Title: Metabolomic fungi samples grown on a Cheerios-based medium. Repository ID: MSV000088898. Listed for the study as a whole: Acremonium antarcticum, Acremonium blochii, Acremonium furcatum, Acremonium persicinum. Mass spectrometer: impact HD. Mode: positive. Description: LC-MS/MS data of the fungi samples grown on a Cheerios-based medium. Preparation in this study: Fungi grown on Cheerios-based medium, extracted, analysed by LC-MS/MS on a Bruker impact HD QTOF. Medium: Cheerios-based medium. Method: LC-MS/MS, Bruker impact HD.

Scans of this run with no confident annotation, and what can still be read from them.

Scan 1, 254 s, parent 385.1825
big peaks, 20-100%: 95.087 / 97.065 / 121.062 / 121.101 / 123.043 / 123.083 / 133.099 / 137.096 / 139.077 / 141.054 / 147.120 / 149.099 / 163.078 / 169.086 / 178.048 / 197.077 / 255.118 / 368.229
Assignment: Fragments with one fitting formula: 121.101 C9H13+. No confident formula. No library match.

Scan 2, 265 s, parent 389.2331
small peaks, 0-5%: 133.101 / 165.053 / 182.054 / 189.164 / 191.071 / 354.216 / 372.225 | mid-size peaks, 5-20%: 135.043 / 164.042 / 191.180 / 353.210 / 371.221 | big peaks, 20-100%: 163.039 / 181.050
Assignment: Tentatively Mer-NF5003E, CC1CCC2C(C)(C)C(O)CCC2(C)C12Cc1c(O)cc(CO)c(C=O)c1O2 or a related isomer (C23H32O5, [M+H]+). Estimated probability 0.62.
Fragment ions: 135.043 C8H7O2+; 163.039 C9H7O3+; 181.050 C9H9O4+; 189.164 C14H21+; 191.180 C14H23+; 353.210 C23H29O3+; 371.221 C23H31O4+
Candidates for C23H32O5 [M+H]+, with the chance of each: Mer-NF5003E, CC1CCC2C(C)(C)C(O)CCC2(C)C12Cc1c(O)cc(CO)c(C=O)c1O2 0.36; Myrothecisin D, CC1CCC2C(=CCC(O)C2(C)C)C1(C)Cc1c(O)cc(CO)c(C=O)c1O 0.19; CC1CCC2C(C)(C)C(O)CCC2(C)C12Cc1c(cc(CO)c(C=O)c1O)O2 0.13; none of these 0.32

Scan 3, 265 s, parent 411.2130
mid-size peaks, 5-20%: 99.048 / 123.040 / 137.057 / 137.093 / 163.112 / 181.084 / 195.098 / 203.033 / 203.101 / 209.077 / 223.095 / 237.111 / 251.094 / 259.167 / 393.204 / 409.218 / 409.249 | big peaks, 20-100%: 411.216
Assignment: C23H32NaO5+; most likely C23H32O5 as [M+Na]+. No structure assigned. This ion alone may not settle the call. Estimated probability 0.72.
Fragment ions: 137.093 C7H14NaO+; 163.112 C11H15O+; 203.033 C11H7O4+; 393.204 C23H30NaO4+; 411.216 precursor

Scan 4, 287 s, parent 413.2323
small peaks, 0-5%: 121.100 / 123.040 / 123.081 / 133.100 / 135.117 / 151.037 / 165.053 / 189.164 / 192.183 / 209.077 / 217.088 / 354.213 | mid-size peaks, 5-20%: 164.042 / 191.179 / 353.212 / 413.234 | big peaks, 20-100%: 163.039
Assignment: Tentatively Stachybotrysin B, CC(=O)OC1CCC2(C)C(CCC(C)C23Cc2c(O)cc(CO)c(C=O)c2O3)C1(C)C or a related isomer (C25H34O6, [M+H-H2O]+). Estimated probability 0.61.
Fragment ions: 163.039 C9H7O3+; 191.179 C14H23+; 353.212 C23H29O3+; 413.234 precursor
Candidates for C25H34O6 [M+H-H2O]+, with the chance of each: Stachybotrysin B, CC(=O)OC1CCC2(C)C(CCC(C)C23Cc2c(O)cc(CO)c(C=O)c2O3)C1(C)C 0.06; Myrothecisin C, CC(=O)OC1CC=C2C(CCC(C)C2(C)Cc2c(O)cc(CO)c(C=O)c2O)C1(C)C 0.05; none of these 0.89

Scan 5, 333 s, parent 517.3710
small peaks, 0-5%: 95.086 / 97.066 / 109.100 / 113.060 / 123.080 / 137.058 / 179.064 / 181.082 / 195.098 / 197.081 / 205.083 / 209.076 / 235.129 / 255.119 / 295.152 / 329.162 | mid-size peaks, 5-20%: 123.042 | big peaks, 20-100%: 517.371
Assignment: C26H54NaO8+; most likely C26H54O8 as [M+Na]+. No structure assigned. This ion alone may not settle the call. Estimated probability 0.76.
Fragment ions: 95.086 C7H11+; 109.100 C8H13+; 113.060 C6H9O2+; 123.080 C8H11O+; 517.371 precursor

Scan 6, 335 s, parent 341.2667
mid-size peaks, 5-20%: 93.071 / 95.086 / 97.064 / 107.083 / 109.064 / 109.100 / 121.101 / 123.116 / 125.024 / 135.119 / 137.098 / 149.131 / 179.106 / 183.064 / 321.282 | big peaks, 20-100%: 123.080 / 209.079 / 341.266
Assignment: Ion formula probably C20H37O4+. A better scan would help confirm this. Estimated probability 0.87.
Fragment ions: 93.071 C7H9+; 95.086 C7H11+; 97.064 C6H9O+; 109.064 C7H9O+; 109.100 C8H13+; 121.101 C9H13+; 123.080 C8H11O+; 123.116 C9H15+; 125.024 C6H5O3+; 149.131 C11H17+; 179.106 C11H15O2+; 341.266 precursor

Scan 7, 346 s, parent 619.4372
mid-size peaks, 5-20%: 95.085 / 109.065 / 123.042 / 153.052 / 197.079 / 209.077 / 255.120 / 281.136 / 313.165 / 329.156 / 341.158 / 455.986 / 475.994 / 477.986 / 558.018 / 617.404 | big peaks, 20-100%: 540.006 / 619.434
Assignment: Fragments with one fitting formula: 109.065 C7H9O+, 95.085 C7H11+. No confident formula. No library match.

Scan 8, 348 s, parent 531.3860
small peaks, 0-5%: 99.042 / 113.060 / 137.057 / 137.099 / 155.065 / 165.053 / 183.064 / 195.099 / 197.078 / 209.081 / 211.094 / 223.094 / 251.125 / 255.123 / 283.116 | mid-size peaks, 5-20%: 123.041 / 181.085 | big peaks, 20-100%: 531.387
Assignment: Fragments with one fitting formula: 113.060 C6H9O2+. No confident formula. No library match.

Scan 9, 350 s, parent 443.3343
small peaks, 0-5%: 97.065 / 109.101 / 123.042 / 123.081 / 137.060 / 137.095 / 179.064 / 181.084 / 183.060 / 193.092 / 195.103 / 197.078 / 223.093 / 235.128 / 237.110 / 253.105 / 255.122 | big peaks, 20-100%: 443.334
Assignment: Fragments with one fitting formula: 109.101 C8H13+. No confident formula. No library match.

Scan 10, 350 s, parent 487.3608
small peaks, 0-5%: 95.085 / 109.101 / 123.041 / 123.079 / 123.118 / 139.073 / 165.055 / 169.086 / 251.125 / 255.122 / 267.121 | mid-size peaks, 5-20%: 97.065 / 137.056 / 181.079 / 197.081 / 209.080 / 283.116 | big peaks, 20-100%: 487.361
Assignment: Fragments with one fitting formula: 109.101 C8H13+, 95.085 C7H11+. No confident formula. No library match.

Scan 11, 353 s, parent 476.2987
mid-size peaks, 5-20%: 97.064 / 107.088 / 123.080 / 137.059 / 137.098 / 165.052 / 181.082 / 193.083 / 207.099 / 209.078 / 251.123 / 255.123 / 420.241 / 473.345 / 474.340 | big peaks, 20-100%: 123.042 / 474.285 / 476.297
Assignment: Ion formula probably C25H43NNaO6+. A better scan would help confirm this. Estimated probability 0.78.
Fragment ions: 97.064 C6H9O+; 123.080 C8H11O+; 251.123 C12H20NaO4+; 476.297 precursor

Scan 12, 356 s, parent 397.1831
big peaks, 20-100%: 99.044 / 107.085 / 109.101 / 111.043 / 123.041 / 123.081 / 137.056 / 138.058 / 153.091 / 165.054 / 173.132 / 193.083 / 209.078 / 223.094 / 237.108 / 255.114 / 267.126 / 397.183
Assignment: Fragments with one fitting formula: 123.081 C8H11O+, 109.101 C8H13+. Ranked ion formulas (unconfirmed): C16H33N2O5S2+, score 0.14. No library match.

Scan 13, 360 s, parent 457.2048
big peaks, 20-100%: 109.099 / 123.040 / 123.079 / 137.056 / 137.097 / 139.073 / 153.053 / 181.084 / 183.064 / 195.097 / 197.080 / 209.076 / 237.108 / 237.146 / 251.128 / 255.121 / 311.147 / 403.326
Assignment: Mass differences fit C6H10O4 to 311.147. Fragments with one fitting formula: 137.097 C9H13O+. Ranked ion formulas (unconfirmed): C20H34NaO10+, score 0.11. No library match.

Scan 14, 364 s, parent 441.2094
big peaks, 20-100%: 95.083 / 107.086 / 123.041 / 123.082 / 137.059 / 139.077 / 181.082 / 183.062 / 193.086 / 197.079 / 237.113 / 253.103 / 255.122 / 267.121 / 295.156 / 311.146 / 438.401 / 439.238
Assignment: C20H34NaO9+; most likely C20H34O9 as [M+Na]+. No structure assigned. A better scan would help confirm this. Estimated probability 0.81.
Fragment ions: 107.086 C8H11+; 253.103 C11H18NaO5+

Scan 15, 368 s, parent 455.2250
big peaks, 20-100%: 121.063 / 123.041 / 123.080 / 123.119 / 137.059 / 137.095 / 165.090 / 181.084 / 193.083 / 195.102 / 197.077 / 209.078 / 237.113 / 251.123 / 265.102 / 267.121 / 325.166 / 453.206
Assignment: Ion formula probably C21H36NaO9+. The call may need more than this one scan. Estimated probability 0.60.
Fragment ions: 123.080 C8H11O+; 137.095 C9H13O+; 165.090 C10H13O2+; 251.123 C12H20NaO4+; 265.102 C12H18NaO5+; 325.166 C17H25O6+

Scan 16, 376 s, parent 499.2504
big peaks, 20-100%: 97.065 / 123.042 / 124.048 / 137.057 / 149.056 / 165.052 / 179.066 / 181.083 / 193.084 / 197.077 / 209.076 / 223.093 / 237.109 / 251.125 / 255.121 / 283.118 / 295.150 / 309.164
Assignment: Fragments with one fitting formula: 97.065 C6H9O+. No confident formula. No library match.

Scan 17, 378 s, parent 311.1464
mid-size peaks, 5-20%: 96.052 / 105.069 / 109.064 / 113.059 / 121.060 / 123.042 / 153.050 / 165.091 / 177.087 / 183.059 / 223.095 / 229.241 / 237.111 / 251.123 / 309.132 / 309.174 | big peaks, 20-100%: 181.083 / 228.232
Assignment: Ion formula probably C14H24NaO6+. A better scan would help confirm this. Much of the strong signal is not assigned to this ion.

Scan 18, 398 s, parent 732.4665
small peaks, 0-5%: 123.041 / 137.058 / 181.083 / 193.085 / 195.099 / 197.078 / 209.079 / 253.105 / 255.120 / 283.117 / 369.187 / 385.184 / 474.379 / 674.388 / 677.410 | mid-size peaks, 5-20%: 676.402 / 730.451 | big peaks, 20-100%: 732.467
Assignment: Mass differences fit C4H8 to 676.402. Ranked ion formulas (unconfirmed): C39H67NNaO10+, score 0.10. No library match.

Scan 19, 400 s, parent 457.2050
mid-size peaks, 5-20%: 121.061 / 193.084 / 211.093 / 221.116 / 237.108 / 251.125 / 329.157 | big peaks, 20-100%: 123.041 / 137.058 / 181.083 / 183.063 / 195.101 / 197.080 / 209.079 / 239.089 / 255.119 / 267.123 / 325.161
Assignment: C20H34NaO10+; most likely C20H34O10 as [M+Na]+. No structure assigned. A better scan would help confirm this. Estimated probability 0.80.
Fragment ions: 211.093 C9H16NaO4+; 221.116 C13H17O3+; 325.161 C15H26NaO6+

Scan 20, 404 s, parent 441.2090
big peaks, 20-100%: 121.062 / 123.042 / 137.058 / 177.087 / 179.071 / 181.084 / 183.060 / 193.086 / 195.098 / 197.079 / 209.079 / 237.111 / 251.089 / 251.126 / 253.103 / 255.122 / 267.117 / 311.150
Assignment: C20H34NaO9+; most likely C20H34O9 as [M+Na]+. No structure assigned. A better scan would help confirm this. Estimated probability 0.78.
Fragment ions: 251.089 C11H16NaO5+; 253.103 C11H18NaO5+; 311.150 C16H23O6+

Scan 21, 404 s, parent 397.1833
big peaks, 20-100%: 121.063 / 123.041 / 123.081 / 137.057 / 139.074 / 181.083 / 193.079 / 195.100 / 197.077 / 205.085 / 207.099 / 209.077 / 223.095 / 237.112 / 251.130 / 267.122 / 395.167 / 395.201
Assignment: Ion formula probably C20H29O8+. A better scan would help confirm this.

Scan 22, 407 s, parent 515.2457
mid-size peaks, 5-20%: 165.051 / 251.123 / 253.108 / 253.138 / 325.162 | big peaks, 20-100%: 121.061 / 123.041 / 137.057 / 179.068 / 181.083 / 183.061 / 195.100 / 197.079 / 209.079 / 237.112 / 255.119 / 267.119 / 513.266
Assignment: Ion formula probably C21H35N6O9+. The call may need more than this one scan. Estimated probability 0.65.

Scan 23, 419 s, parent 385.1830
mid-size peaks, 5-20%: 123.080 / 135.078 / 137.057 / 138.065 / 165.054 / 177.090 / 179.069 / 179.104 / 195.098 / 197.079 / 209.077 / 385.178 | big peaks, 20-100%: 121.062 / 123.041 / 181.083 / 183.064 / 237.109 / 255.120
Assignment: Ion formula probably C17H30NaO8+. Estimated probability 0.60.
Fragment ions: 123.080 C8H11O+; 135.078 C7H12NaO+; 179.104 C9H16NaO2+

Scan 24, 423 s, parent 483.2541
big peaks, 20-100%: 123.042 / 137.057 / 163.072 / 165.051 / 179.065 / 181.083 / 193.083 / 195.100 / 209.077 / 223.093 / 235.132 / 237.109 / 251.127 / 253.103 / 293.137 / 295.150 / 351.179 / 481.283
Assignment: Ion formula probably C23H40NaO9+. A better scan would help confirm this. Estimated probability 0.53.
Fragment ions: 163.072 C8H12NaO2+; 235.132 C14H19O3+; 251.127 C14H19O4+; 253.103 C11H18NaO5+; 293.137 C14H22NaO5+; 295.150 C14H24NaO5+; 351.179 C17H28NaO6+

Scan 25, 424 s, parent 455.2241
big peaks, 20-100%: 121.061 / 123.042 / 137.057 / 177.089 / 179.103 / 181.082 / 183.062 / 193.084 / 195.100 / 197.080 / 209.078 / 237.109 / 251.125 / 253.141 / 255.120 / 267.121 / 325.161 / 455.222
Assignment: C21H36NaO9+; most likely C21H36O9 as [M+Na]+. No structure assigned. A better scan would help confirm this. Estimated probability 0.83.
Fragment ions: 179.103 C9H16NaO2+; 251.125 C12H20NaO4+; 455.222 precursor
